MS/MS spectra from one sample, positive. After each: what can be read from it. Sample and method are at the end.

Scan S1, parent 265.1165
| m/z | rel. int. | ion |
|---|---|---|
| 265.1164 | 999 | C11H18N2NaO4+ precursor |
| 152.0322 | 339 | C5H7NNaO3+ |
| 116.0708 | 117 | C5H10NO2+ |
| 177.0549 | 94 | C10H9O3+ (loss of CH9N2NaO) |
| 120.0812 | 79 | C8H10N+ |
| 147.0445 | 78 | C9H7O2+ |
| 121.0844 | 66 |  |
| 117.0742 | 48 |  |
| 105.0336 | 40 | C7H5O+ |
| 72.0812 | 32 | C4H10N+ |
What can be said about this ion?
Likely formula C11H18N2O4 ([M+Na]+, ion C11H18N2NaO4+). Likely class: Carboxylic acids and derivatives. This ion alone may not settle the call. tR 126 s.

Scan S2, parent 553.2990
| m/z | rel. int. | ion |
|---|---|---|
| 70.0656 | 999 | C4H8N+ |
| 183.1494 | 716 | C10H19N2O+ |
| 171.0766 | 637 | C7H11N2O3+ |
| 216.0884 | 490 | C10H10N5O+ |
| 300.1096 | 401 | C14H14N5O3+ |
| 393.1526 | 368 | C16H21N6O6+ |
| 86.0966 | 258 | C5H12N+ |
| 143.0818 | 200 | C6H11N2O2+ |
| 116.0708 | 195 | C5H10NO2+ |
| 86.0603 | 171 | C4H8NO+ |
Best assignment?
Ion formula probably C25H41N6O8+. tR 130 s.

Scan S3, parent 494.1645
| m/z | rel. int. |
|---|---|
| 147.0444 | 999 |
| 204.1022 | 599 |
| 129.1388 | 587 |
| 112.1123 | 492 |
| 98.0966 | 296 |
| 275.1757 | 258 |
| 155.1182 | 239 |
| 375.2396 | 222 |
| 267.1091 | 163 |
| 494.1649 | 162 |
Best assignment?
By mass alone: 155.1182 C8H15N2O+, 129.1388 C7H17N2+, 112.1123 C7H14N+, 98.0966 C6H12N+. tR 133 s.

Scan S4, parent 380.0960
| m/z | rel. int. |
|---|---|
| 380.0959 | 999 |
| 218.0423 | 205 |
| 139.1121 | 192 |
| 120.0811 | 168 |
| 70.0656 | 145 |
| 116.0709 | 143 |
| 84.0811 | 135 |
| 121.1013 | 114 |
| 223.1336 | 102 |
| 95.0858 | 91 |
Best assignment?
Precursor loses C6H10O5 to 218.0423. By mass alone: 139.1121 C9H15O+, 121.1013 C9H13+, 120.0811 C8H10N+, 116.0709 C5H10NO2+, 95.0858 C7H11+, 84.0811 C5H10N+, 70.0656 C4H8N+. Commonly read as 120.0811 (phenylalanine immonium), 84.0811 (lysine or pipecolate immonium), 70.0656 (proline immonium), though other structures fit. Formula candidates: C15H19NNaO9+ 0.48. tR 134 s.

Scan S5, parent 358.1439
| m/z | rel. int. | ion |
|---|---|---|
| 116.0708 | 999 | C5H10NO2+ |
| 167.0818 | 290 | C8H11N2O2+ |
| 163.0756 | 218 | C10H11O2+ |
| 70.0655 | 193 | C4H8N+ |
| 197.1175 | 165 | C11H17O3+ |
| 86.0966 | 117 | C5H12N+ |
| 105.0337 | 72 | C7H5O+ |
| 215.1395 | 61 | C10H19N2O3+ |
| 117.0741 | 57 |  |
| 179.1070 | 47 | C11H15O2+ |
Annotation?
Ion formula probably C15H24N3O5S+. tR 138 s.
Chance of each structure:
CSCCC(NC(=O)C1CCC(=O)N1)C(=O)N1CCCC1C(=O)O as [M+H]+ (in silico), p=12%
Glu-Met-Pro, CSCCC(NC(=O)C(N)CCC(=O)O)C(=O)N1CCCC1C(=O)O as [M+H-H2O]+, p=7%
not listed, p=81%

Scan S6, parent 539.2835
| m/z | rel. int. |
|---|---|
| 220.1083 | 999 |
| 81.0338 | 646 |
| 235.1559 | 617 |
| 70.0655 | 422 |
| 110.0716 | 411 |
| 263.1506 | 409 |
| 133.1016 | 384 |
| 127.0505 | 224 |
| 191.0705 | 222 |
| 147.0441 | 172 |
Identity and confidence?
By mass alone: 133.1016 C10H13+, 127.0505 C5H7N2O2+, 110.0716 C5H8N3+, 81.0338 C5H5O+, 70.0655 C4H8N+. Commonly read as 110.0716 (histidine immonium), 70.0655 (proline immonium), though other structures fit. Formula candidates: C24H39N6O8+ 0.40. tR 140 s.

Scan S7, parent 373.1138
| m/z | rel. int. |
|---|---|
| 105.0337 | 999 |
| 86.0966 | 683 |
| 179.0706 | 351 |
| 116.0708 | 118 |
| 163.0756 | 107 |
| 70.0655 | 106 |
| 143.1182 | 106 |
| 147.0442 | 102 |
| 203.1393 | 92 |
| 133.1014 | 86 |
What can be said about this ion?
By mass alone: 143.1182 C7H15N2O+, 133.1014 C10H13+, 116.0708 C5H10NO2+, 86.0966 C5H12N+, 70.0655 C4H8N+. Commonly read as 86.0966 (leucine or isoleucine immonium), though other structures fit. tR 144 s.

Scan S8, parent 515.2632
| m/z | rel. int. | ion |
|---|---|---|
| 197.0811 | 999 |  |
| 515.2629 | 703 | C28H36N4NaO4+ precursor |
| 213.1237 | 687 | C10H17N2O3+ |
| 70.0655 | 366 | C4H8N+ |
| 162.0553 | 249 | C9H8NO2+ |
| 116.0709 | 237 | C5H10NO2+ |
| 86.0967 | 217 | C5H12N+ |
| 277.0386 | 196 |  |
| 84.0810 | 188 | C5H10N+ |
| 101.0711 | 160 | C4H9N2O+ |
What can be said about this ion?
[M+Na]+ of C28H36N4O4; a weak lead is O=C1C2c3cc(ccc3OC2c2ccc(O)cc2)C2CC(O)=NCCCN1CCCCNCCCN2 or something close to it. Likely class: 2-arylbenzofuran flavonoids. This ion alone may not settle the call. tR 145 s.

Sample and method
Organism: Mus musculus
Acquired on: Q Exactive
This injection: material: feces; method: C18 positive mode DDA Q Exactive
Dataset: Maternal Infant Mouse Antibiotics
